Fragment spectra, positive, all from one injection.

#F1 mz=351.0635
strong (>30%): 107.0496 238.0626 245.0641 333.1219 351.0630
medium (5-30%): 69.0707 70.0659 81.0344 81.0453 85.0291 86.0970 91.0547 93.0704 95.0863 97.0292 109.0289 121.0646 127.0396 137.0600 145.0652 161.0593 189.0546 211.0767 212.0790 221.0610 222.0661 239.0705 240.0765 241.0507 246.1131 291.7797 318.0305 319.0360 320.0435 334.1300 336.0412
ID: By mass alone: 145.0652 C10H9O+, 127.0396 C6H7O3+, 109.0289 C6H5O2+, 107.0496 C7H7O+, 97.0292 C5H5O2+, 95.0863 C7H11+, 93.0704 C7H9+, 91.0547 C7H7+, 86.0970 C5H12N+, 85.0291 C4H5O2+, 81.0453 C4H5N2+, 70.0659 C4H8N+. Often a marker: 91.0547 (benzyl or tropylium); isomers are possible. Eluted at 9.0 min.

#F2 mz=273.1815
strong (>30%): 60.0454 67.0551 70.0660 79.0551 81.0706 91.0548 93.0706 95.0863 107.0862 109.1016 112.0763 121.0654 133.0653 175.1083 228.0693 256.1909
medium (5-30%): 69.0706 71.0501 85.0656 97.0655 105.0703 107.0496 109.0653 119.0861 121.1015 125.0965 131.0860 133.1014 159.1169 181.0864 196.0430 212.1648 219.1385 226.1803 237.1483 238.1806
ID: Best ion formula, uncertain: C13H25N2O4+. The call may need more than this one scan. (p = 0.53). Eluted at 9.0 min.
Peak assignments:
  212.1648: C12H22NO2+ loss of CH3NO2
  181.0864: C10H13O3+ loss of C3H12N2O
  175.1083: C7H15N2O3+ loss of C6H10O
  159.1169: C12H15+
  133.1014: C10H13+
  133.0653: C9H9O+
  131.0860: C10H11+
  125.0965: C8H13O+
  121.1015: C9H13+
  121.0654: C8H9O+
  119.0861: C9H11+
  112.0763: C6H10NO+
  109.1016: C8H13+
  109.0653: C7H9O+
  107.0862: C8H11+
  107.0496: C7H7O+
  105.0703: C8H9+
  97.0655: C6H9O+
  95.0863: C7H11+
  93.0706: C7H9+
  91.0548: C7H7+
  85.0656: C5H9O+
  81.0706: C6H9+
  79.0551: C6H7+
  71.0501: C4H7O+
  70.0660: C4H8N+
  69.0706: C5H9+
  67.0551: C5H7+
  60.0454: C2H6NO+

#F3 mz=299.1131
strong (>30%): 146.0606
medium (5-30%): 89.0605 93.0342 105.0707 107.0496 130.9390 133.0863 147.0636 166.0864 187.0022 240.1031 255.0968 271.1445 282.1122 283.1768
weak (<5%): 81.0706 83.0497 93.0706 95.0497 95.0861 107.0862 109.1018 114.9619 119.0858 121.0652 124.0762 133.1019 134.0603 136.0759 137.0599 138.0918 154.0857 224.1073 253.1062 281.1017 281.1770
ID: Best ion formula, uncertain: C14H19O7+. The call may need more than this one scan. Much of the strong signal is not assigned to this ion. Eluted at 9.0 min.

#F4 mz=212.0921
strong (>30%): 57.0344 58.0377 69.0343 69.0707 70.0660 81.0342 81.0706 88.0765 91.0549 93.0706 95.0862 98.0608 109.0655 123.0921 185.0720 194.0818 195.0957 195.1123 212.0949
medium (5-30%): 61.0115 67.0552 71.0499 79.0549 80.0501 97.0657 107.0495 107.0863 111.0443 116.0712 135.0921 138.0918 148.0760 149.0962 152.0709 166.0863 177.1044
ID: Precursor loses H2O to 194.0818, CH2O2 to 166.0863, C2H4O2 to 152.0709, C5H8O4 to 80.0501. By mass alone: 138.0918 C8H12NO+, 135.0921 C8H11N2+, 116.0712 C5H10NO2+, 111.0443 C6H7O2+, 109.0655 C7H9O+, 107.0863 C8H11+, 107.0495 C7H7O+, 98.0608 C5H8NO+, 97.0657 C6H9O+, 95.0862 C7H11+, 93.0706 C7H9+, 91.0549 C7H7+, 88.0765 C4H10NO+, 81.0706 C6H9+, 81.0342 C5H5O+, 80.0501 C5H6N+, 79.0549 C6H7+, 71.0499 C4H7O+, 70.0660 C4H8N+, 69.0343 C4H5O+. Often a marker: 91.0549 (benzyl or tropylium), 70.0660 (proline immonium); isomers are possible. Eluted at 9.0 min.

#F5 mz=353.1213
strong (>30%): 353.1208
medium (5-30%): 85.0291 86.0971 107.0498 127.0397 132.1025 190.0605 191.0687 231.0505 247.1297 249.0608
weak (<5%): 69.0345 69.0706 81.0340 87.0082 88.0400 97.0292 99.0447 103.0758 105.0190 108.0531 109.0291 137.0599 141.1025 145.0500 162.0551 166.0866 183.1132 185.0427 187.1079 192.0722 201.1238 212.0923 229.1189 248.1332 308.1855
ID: Precursor loses C6H10O5 to 191.0687. By mass alone: 132.1025 C6H14NO2+, 127.0397 C6H7O3+, 107.0498 C7H7O+, 105.0190 C3H5O4+, 103.0758 C5H11O2+, 99.0447 C5H7O2+, 97.0292 C5H5O2+, 88.0400 C3H6NO2+, 87.0082 C3H3O3+, 86.0971 C5H12N+, 85.0291 C4H5O2+, 81.0340 C5H5O+. Often a marker: 86.0971 (leucine or isoleucine immonium); isomers are possible. Eluted at 9.0 min.

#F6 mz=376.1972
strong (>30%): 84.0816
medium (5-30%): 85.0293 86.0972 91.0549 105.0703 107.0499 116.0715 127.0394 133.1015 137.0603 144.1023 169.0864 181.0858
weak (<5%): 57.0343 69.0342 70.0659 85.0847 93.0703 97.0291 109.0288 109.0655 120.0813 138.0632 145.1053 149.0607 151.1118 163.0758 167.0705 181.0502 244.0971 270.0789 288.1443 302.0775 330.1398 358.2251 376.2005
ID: Best ion formula, uncertain: C17H30NO8+. (p = 0.81). Eluted at 9.0 min.
Peak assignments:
  376.2005: precursor
  169.0864: C9H13O3+
  137.0603: C8H9O2+
  133.1015: C10H13+
  127.0394: C6H7O3+
  109.0288: C6H5O2+
  107.0499: C7H7O+
  105.0703: C8H9+
  91.0549: C7H7+
  85.0293: C4H5O2+

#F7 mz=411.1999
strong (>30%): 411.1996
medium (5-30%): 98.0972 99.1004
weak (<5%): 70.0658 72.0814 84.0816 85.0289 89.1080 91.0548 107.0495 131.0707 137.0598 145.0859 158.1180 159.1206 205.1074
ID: By mass alone: 158.1180 C8H16NO2+, 107.0495 C7H7O+, 98.0972 C6H12N+, 91.0548 C7H7+, 89.1080 C4H13N2+, 85.0289 C4H5O2+, 84.0816 C5H10N+, 72.0814 C4H10N+, 70.0658 C4H8N+. Eluted at 9.0 min.

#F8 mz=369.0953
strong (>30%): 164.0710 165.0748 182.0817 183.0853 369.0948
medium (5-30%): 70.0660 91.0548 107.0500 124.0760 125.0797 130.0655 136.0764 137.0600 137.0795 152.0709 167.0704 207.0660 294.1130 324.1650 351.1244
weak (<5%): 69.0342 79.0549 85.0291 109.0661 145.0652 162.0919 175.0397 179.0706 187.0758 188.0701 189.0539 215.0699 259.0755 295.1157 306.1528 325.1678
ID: Best ion formula, uncertain: C15H22KO8+. This ion alone may not settle the call. Much of the strong signal is not assigned to this ion. Eluted at 9.0 min.

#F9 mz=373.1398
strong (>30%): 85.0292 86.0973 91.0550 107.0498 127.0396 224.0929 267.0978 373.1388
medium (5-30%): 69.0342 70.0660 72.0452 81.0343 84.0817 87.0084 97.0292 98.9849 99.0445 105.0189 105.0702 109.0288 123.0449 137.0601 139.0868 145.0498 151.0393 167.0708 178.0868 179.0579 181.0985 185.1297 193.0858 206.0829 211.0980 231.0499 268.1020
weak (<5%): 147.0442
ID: By mass alone: 127.0396 C6H7O3+, 123.0449 C7H7O2+, 109.0288 C6H5O2+, 107.0498 C7H7O+, 105.0702 C8H9+, 105.0189 C3H5O4+, 99.0445 C5H7O2+, 97.0292 C5H5O2+, 91.0550 C7H7+, 87.0084 C3H3O3+, 86.0973 C5H12N+, 85.0292 C4H5O2+, 81.0343 C5H5O+, 72.0452 C3H6NO+, 69.0342 C4H5O+. Often a marker: 91.0550 (benzyl or tropylium), 86.0973 (leucine or isoleucine immonium); isomers are possible. Eluted at 9.0 min.

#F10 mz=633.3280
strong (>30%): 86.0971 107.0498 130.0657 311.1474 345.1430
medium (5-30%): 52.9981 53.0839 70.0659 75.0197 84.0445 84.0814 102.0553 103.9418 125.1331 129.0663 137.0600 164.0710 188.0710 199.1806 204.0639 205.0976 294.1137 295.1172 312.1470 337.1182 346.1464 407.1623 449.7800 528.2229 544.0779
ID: By mass alone: 130.0657 C9H8N+, 129.0663 C5H9N2O2+, 125.1331 C9H17+, 107.0498 C7H7O+, 102.0553 C4H8NO2+, 86.0971 C5H12N+, 84.0814 C5H10N+, 84.0445 C4H6NO+, 70.0659 C4H8N+. Often a marker: 130.0657 (indole methylene), 86.0971 (leucine or isoleucine immonium); isomers are possible. Eluted at 9.0 min.

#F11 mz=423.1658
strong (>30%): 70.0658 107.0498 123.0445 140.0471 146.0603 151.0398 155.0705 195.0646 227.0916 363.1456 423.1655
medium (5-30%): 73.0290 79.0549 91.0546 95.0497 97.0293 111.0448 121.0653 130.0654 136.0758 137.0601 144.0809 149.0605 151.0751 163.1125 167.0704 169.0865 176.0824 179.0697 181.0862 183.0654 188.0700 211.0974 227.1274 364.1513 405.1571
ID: Precursor loses H2O to 405.1571, C2H4O2 to 363.1456. By mass alone: 163.1125 C11H15O+, 130.0654 C9H8N+, 123.0445 C7H7O2+, 121.0653 C8H9O+, 111.0448 C6H7O2+, 107.0498 C7H7O+, 97.0293 C5H5O2+, 95.0497 C6H7O+, 91.0546 C7H7+, 79.0549 C6H7+, 73.0290 C3H5O2+, 70.0658 C4H8N+. Often a marker: 130.0654 (indole methylene), 70.0658 (proline immonium); isomers are possible. Eluted at 9.1 min.

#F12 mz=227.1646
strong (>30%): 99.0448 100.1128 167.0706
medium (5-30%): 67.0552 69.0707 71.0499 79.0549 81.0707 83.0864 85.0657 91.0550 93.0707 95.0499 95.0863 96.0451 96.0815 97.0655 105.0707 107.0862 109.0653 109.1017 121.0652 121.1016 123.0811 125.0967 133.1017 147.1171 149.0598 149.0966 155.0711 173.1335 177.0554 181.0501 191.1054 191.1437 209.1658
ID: C13H23O3+; most likely C13H22O3 as [M+H]+. No structure assigned. (p = 0.95). Eluted at 9.1 min.
Peak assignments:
  191.1437: C13H19O+ loss of 2 H2O
  173.1335: C13H17+ loss of 3 H2O
  155.0711: C8H11O3+ loss of C5H12
  149.0966: C10H13O+ loss of C3H10O2
  147.1171: C11H15+ loss of C2H8O3
  133.1017: C10H13+ loss of C3H10O3
  125.0967: C8H13O+
  123.0811: C8H11O+
  121.1016: C9H13+
  121.0652: C8H9O+
  109.1017: C8H13+
  109.0653: C7H9O+
  107.0862: C8H11+
  105.0707: C8H9+
  99.0448: C5H7O2+
  97.0655: C6H9O+
  95.0863: C7H11+
  95.0499: C6H7O+
  93.0707: C7H9+
  91.0550: C7H7+
  85.0657: C5H9O+
  83.0864: C6H11+
  81.0707: C6H9+
  79.0549: C6H7+
  71.0499: C4H7O+
  69.0707: C5H9+
  67.0552: C5H7+

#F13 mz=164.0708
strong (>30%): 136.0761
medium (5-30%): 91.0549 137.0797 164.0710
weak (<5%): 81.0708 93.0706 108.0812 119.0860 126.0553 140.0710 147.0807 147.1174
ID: The ion is C9H10NO2+. A better scan would help confirm this. (p = 0.96). Eluted at 9.1 min.
Candidates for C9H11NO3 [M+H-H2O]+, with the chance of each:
  13% Tyrosine, NC(Cc1ccc(O)cc1)C(=O)O
  5% 2-(2-imino-6-oxocyclohexylidene)propanoic acid, CC(C(=O)O)=C1C(=N)CCCC1=O
  4% CC(=O)c1c(CO)cnc(C)c1O
  3% 3-Hydroxyphenylalanine, NC(Cc1cccc(O)c1)C(=O)O
  75% something else
Peak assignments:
  164.0710: precursor
  136.0761: C8H10NO+ loss of CO
  91.0549: C7H7+ loss of C2H3NO2

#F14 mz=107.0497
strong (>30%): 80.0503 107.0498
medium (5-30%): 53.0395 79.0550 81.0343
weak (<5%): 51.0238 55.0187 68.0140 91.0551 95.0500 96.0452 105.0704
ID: The ion is C7H7O+. Eluted at 9.1 min.

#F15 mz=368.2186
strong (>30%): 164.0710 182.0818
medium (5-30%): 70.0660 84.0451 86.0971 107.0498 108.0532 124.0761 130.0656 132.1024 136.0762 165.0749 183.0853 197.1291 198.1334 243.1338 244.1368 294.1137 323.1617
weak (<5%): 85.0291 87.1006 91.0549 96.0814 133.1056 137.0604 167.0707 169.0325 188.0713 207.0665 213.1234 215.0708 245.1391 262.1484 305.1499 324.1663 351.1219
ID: Precursor loses C2H7N to 323.1617. By mass alone: 136.0762 C8H10NO+, 132.1024 C6H14NO2+, 130.0656 C9H8N+, 124.0761 C7H10NO+, 107.0498 C7H7O+, 86.0971 C5H12N+, 84.0451 C4H6NO+, 70.0660 C4H8N+. Often a marker: 136.0762 (tyrosine immonium); isomers are possible. Tentative formulas, best first: C18H30N3O5+, score 0.49. Eluted at 9.1 min.

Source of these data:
Species: Cyrtopodium glutiniferum
Mass spectrometer: Q Exactive Plus
Preparation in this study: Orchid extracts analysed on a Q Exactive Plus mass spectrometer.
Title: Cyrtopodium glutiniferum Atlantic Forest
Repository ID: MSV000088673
